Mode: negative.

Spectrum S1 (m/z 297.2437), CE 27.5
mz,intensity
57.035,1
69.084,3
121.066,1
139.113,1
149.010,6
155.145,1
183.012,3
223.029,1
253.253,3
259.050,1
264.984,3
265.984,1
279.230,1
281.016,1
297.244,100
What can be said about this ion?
Ion C18H33O3-, likely [M-H]- of C18H34O3; structure open.

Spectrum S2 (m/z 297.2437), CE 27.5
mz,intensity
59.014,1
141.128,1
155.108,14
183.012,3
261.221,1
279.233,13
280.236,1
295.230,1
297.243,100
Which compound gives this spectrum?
[M-H]- of C18H34O3; best candidate, uncertain: FA 18:1+1O, CCCCCCCCC1OC1CCCCCCCC(=O)O. Likely class: Fatty Acyls.
Candidates for C18H34O3 [M-H]-, with the chance of each: FA 18:1+1O, CCCCCCCCC1OC1CCCCCCCC(=O)O, p=0.65; 8-(4-heptyloxetan-2-yl)octanoic acid, CCCCCCCC1CC(CCCCCCCC(=O)O)O1, p=0.08; something else, p=0.27
Peak formulas, by exact mass: 59.014: C2H3O2-; 141.128: C9H17O-; 155.108: C9H15O2-; 279.233: C18H31O2- (H2O lost); 297.243: C18H33O3- precursor

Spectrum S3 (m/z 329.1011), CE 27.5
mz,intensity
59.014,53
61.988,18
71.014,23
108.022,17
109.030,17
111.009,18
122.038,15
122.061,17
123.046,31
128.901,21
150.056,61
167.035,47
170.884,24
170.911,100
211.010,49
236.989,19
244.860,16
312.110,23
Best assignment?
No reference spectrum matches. No formula scored well. Small ions: 123.046 C7H7O2-, 122.061 C7H8NO-, 111.009 C5H3O3-, 109.030 C6H5O2-, 71.014 C3H3O2-, 59.014 C2H3O2-.

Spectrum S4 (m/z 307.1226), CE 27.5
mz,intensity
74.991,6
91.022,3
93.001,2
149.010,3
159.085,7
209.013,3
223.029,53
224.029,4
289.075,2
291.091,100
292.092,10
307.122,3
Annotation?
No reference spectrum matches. Candidate ion formulas, none certain: C13H23O6S- 0.53. Top candidate: [M-H]- of C13H24O6S. Assuming C13H23O6S-: fragments: 291.091 C12H19O6S-, 223.029 C7H11O6S-, 159.085 C8H15OS-, 74.991 C2H3OS-.

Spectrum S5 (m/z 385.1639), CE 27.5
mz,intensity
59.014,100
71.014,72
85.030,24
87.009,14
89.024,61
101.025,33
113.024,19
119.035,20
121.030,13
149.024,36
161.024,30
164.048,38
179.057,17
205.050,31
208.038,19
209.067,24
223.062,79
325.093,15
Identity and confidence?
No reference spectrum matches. Candidate ion formulas, none certain: C22H25O6- 0.36. Small ions: 119.035 C4H7O4-, 113.024 C5H5O3-, 101.025 C4H5O3-, 89.024 C3H5O3-, 87.009 C3H3O3-, 85.030 C4H5O2-, 71.014 C3H3O2-, 59.014 C2H3O2-.

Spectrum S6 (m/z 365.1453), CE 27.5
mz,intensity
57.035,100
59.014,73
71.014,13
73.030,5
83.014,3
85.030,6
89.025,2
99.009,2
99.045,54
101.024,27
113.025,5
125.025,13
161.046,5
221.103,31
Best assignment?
[M-H]- of C15H26O10; a weak lead is CC(C)OC1OC(COC(=O)CC(C)(O)CC(=O)O)C(O)C(O)C1O or something close to it. Likely class: Saccharolipids.
Candidates for C15H26O10 [M-H]-, with the chance of each: CC(C)OC1OC(COC(=O)CC(C)(O)CC(=O)O)C(O)C(O)C1O, p=0.26; CC(C)OC1OC(CO)C(OC(=O)CC(C)(O)CC(=O)O)C(O)C1O, p=0.08; something else, p=0.66
Peak formulas, by exact mass: 57.035: C3H5O-; 59.014: C2H3O2-; 71.014: C3H3O2-; 73.030: C3H5O2-; 85.030: C4H5O2-; 99.045: C5H7O2-; 101.024: C4H5O3-; 113.025: C5H5O3-; 125.025: C6H5O3-; 161.046: C6H9O5-; 221.103: C9H17O6-

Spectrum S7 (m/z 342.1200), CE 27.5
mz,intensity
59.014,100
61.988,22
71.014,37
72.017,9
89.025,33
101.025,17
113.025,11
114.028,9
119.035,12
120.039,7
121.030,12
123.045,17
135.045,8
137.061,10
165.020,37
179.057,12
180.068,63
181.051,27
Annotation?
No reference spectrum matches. No formula scored well. Neutral losses: C6H10O5 to 180.068. Small ions: 123.045 C7H7O2-, 113.025 C5H5O3-, 101.025 C4H5O3-, 89.025 C3H5O3-, 71.014 C3H3O2-, 59.014 C2H3O2-.

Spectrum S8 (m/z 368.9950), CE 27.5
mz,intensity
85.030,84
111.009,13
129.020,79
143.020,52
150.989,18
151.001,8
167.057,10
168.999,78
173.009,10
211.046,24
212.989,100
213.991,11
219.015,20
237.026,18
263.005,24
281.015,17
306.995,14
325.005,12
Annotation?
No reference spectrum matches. Candidate ion formulas, none certain: C10H9O15- 0.88. Top candidate: [M-H]- of C10H10O15. Assuming C10H9O15-: fragments: 325.005 C9H9O13-, 306.995 C9H7O12-, 281.015 C8H9O11-, 263.005 C8H7O10-, 237.026 C7H9O9-, 219.015 C7H7O8-, 212.989 C4H5O10-, 173.009 C6H5O6-, 168.999 C3H5O8-, 150.989 C3H3O7-, 129.020 C5H5O4-, 111.009 C5H3O3-, 85.030 C4H5O2-. Neutral losses: CO2 to 325.005.

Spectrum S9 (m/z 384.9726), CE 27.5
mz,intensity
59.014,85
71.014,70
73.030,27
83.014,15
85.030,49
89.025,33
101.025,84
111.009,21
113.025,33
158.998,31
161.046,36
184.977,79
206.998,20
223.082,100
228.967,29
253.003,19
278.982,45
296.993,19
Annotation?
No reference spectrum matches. No formula scored well. Small ions: 161.046 C6H9O5-, 113.025 C5H5O3-, 111.009 C5H3O3-, 101.025 C4H5O3-, 89.025 C3H5O3-, 85.030 C4H5O2-, 83.014 C4H3O2-, 73.030 C3H5O2-, 71.014 C3H3O2-, 59.014 C2H3O2-.

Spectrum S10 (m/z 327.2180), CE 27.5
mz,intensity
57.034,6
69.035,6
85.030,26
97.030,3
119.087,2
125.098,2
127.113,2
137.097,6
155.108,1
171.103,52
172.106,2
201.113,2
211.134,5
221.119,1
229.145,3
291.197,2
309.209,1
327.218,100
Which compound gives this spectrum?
Tentatively the lipid FA 18:2;O3 (C18H32O5, [M-H]-).
Peak formulas, by exact mass: 57.034: C3H5O-; 69.035: C4H5O-; 85.030: C4H5O2-; 97.030: C5H5O2-; 137.097: C9H13O-; 171.103: C9H15O3-; 211.134: C12H19O3-; 229.145: C12H21O4- (C6H10O lost); 327.218: C18H31O5- precursor

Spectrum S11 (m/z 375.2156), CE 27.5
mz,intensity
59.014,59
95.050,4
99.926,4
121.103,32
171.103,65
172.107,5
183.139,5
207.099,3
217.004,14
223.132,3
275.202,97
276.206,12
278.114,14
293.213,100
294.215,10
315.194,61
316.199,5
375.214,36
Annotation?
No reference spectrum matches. No formula scored well. Neutral losses: C2H4O2 to 315.194. Small ions: 171.103 C9H15O3-, 121.103 C9H13-, 59.014 C2H3O2-.

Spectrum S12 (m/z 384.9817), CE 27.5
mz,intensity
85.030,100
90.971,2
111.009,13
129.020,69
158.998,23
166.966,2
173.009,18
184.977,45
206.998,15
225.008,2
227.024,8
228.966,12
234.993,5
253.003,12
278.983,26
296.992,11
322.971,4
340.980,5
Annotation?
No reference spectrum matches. No formula scored well. Small ions: 129.020 C5H5O4-, 111.009 C5H3O3-, 85.030 C4H5O2-.

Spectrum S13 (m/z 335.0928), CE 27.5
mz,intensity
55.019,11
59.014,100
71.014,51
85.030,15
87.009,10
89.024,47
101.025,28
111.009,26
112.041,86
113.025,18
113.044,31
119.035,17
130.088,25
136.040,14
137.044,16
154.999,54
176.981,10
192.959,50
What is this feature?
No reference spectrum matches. No formula scored well. Small ions: 130.088 C6H12NO2-, 113.025 C5H5O3-, 112.041 C5H6NO2-, 111.009 C5H3O3-, 101.025 C4H5O3-, 89.024 C3H5O3-, 87.009 C3H3O3-, 85.030 C4H5O2-, 71.014 C3H3O2-, 59.014 C2H3O2-, 55.019 C3H3O-.

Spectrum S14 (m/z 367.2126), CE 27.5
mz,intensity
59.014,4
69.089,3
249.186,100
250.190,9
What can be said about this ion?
Ion C20H31O6-, likely [M-H]- of C20H32O6; structure open.
Peak formulas, by exact mass: 249.186: C16H25O2-

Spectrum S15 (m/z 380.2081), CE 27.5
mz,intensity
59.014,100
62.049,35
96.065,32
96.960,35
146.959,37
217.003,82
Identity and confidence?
Best ion formula, uncertain: C20H30NO6-. Some main peaks are unassigned, so the spectrum may be mixed.

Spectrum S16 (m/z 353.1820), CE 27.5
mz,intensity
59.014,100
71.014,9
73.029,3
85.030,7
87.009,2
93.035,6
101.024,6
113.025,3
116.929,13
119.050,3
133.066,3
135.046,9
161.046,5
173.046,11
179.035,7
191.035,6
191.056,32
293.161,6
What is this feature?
Best ion formula, uncertain: C15H29O9-.
Peak formulas, by exact mass: 59.014: C2H3O2-; 71.014: C3H3O2-; 85.030: C4H5O2-; 93.035: C6H5O-; 101.024: C4H5O3-; 135.046: C8H7O2-; 161.046: C6H9O5-; 173.046: C7H9O5-; 179.035: C9H7O4-; 191.035: C10H7O4-; 191.056: C7H11O6-; 293.161: C13H25O7- (C2H4O2 lost)

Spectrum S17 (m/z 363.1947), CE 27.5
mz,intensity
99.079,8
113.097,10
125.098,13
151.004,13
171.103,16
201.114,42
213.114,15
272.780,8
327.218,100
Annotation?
Best ion formula, uncertain: C18H32ClO5-.
Peak formulas, by exact mass: 113.097: C7H13O-; 125.098: C8H13O-; 171.103: C9H15O3-; 201.114: C10H17O4-; 213.114: C11H17O4-; 327.218: C18H31O5- (HCl lost)

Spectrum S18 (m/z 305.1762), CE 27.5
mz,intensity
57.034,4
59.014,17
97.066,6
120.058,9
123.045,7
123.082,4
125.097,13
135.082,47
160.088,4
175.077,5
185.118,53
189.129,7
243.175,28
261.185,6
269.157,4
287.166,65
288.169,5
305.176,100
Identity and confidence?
[M-H]- of C18H26O4; a weak lead is CC=C1C(=O)C=CC1CCC(=O)CCCCCCCC(=O)O or something close to it.
Candidates for C18H26O4 [M-H]-, with the chance of each: CC=C1C(=O)C=CC1CCC(=O)CCCCCCCC(=O)O, p=0.24; CCC1=C(C=CC(O)CC=CCCCCC(=O)O)C(=O)CC1, p=0.05; something else, p=0.71
Peak formulas, by exact mass: 57.034: C3H5O-; 59.014: C2H3O2-; 97.066: C6H9O-; 120.058: C8H8O-•; 123.045: C7H7O2-; 123.082: C8H11O-; 125.097: C8H13O-; 135.082: C9H11O-; 175.077: C11H11O2-; 185.118: C10H17O3-; 189.129: C13H17O-; 243.175: C17H23O- (CH2O3 lost); 261.185: C17H25O2- (CO2 lost); 287.166: C18H23O3- (H2O lost); 305.176: C18H25O4- precursor

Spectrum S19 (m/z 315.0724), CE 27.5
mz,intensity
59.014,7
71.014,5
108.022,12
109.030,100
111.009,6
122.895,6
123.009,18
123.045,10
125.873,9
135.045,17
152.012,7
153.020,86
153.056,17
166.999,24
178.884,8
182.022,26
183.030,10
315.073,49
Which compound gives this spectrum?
[M-H]- of C13H16O9; probably gentisic acid 5-O-beta-glucoside, O=C(O)c1cc(OC2OC(CO)C(O)C(O)C2O)ccc1O or a near isomer.
Candidates for C13H16O9 [M-H]-, with the chance of each: gentisic acid 5-O-beta-glucoside, O=C(O)c1cc(OC2OC(CO)C(O)C(O)C2O)ccc1O, p=0.06; 2,3-dihydroxybenzoic acid 3-O-glucoside, O=C(O)c1cccc(OC2OC(CO)C(O)C(O)C2O)c1O, p=0.05; something else, p=0.89
Peak formulas, by exact mass: 59.014: C2H3O2-; 71.014: C3H3O2-; 108.022: C6H4O2-•; 109.030: C6H5O2-; 111.009: C5H3O3-; 123.045: C7H7O2-; 135.045: C8H7O2-; 153.020: C7H5O4-; 153.056: C8H9O3-; 182.022: C8H6O5-•; 183.030: C8H7O5-; 315.073: C13H15O9- precursor

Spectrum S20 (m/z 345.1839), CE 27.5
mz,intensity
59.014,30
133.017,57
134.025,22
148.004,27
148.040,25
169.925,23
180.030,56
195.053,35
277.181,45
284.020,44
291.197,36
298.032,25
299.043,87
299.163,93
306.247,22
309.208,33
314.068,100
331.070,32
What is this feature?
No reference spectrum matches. No formula scored well. Neutral losses: HCl to 309.208. Small ions: 59.014 C2H3O2-.

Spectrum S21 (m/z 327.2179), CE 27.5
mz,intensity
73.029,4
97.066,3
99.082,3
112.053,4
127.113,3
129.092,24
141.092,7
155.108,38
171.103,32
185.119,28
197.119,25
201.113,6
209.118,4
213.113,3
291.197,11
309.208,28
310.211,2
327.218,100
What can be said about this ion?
Tentatively the lipid FA 18:2;O3 (C18H32O5, [M-H]-).
Peak formulas, by exact mass: 73.029: C3H5O2-; 97.066: C6H9O-; 99.082: C6H11O-; 127.113: C8H15O-; 129.092: C7H13O2-; 141.092: C8H13O2-; 155.108: C9H15O2-; 171.103: C9H15O3-; 185.119: C10H17O3-; 197.119: C11H17O3-; 201.113: C10H17O4-; 209.118: C12H17O3-; 213.113: C11H17O4-; 291.197: C18H27O3- (2 H2O lost); 309.208: C18H29O4- (H2O lost); 327.218: C18H31O5- precursor

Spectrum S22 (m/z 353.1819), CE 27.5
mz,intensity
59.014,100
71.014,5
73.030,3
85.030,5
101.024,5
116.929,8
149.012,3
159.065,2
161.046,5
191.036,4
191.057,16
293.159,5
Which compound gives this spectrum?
Ion C15H29O9-, likely [M+CH3COO]- of C13H26O7; structure open.
Peak formulas, by exact mass: 59.014: C2H3O2-; 71.014: C3H3O2-; 85.030: C4H5O2-; 101.024: C4H5O3-; 161.046: C6H9O5-; 191.036: C10H7O4-; 191.057: C7H11O6-

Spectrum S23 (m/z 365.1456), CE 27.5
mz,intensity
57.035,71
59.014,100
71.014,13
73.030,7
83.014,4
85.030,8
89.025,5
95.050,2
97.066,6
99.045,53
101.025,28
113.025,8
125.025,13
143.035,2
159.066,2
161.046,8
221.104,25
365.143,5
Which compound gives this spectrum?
[M-H]- of C15H26O10; a weak lead is CC(C)OC1OC(COC(=O)CC(C)(O)CC(=O)O)C(O)C(O)C1O or something close to it.
Candidates for C15H26O10 [M-H]-, with the chance of each: CC(C)OC1OC(COC(=O)CC(C)(O)CC(=O)O)C(O)C(O)C1O, p=0.26; CC(C)OC1OC(CO)C(OC(=O)CC(C)(O)CC(=O)O)C(O)C1O, p=0.08; something else, p=0.66
Peak formulas, by exact mass: 57.035: C3H5O-; 59.014: C2H3O2-; 71.014: C3H3O2-; 73.030: C3H5O2-; 83.014: C4H3O2-; 85.030: C4H5O2-; 89.025: C3H5O3-; 97.066: C6H9O-; 99.045: C5H7O2-; 101.025: C4H5O3-; 113.025: C5H5O3-; 125.025: C6H5O3-; 161.046: C6H9O5-; 221.104: C9H17O6-; 365.143: C15H25O10- precursor

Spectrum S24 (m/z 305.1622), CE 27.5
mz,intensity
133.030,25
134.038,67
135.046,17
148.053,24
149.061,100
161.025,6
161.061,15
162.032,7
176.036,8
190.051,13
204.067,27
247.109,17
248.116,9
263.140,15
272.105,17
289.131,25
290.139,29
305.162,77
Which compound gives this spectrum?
[M-H]- of C15H22N4O3, probably Feruloyl agmatine, COc1cc(C=CC(=O)NCCCCNC(=N)N)ccc1O.
Candidates for C15H22N4O3 [M-H]-, with the chance of each: Feruloyl agmatine, COc1cc(C=CC(=O)NCCCCNC(=N)N)ccc1O, p=0.78; something else, p=0.22
Peak formulas, by exact mass: 133.030: C8H5O2-; 134.038: C8H6O2-•; 135.046: C8H7O2-; 148.053: C9H8O2-•; 149.061: C9H9O2-; 161.025: C9H5O3-; 161.061: C10H9O2-; 176.036: C9H6NO3-; 190.051: C10H8NO3-; 204.067: C11H10NO3-; 247.109: C13H15N2O3- (C2H6N2 lost); 263.140: C14H19N2O3- (CH2N2 lost); 289.131: C14H17N4O3- (CH4 lost); 290.139: C14H18N4O3-•; 305.162: C15H21N4O3- precursor

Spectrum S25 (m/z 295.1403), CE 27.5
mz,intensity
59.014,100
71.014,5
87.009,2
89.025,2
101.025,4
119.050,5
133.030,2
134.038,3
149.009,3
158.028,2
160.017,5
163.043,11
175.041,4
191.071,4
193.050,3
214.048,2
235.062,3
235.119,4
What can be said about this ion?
Ion C12H23O8-, likely [M+CH3COO]- of C10H20O6; structure open.
Peak formulas, by exact mass: 59.014: C2H3O2-; 71.014: C3H3O2-; 119.050: C8H7O-

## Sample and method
Source given for the study: Aconitum carmichaelii
MS platform: Q Exactive
Data set: Reference metabolome of Aconitum carmichaelii, several tissues, redundant spectra removed
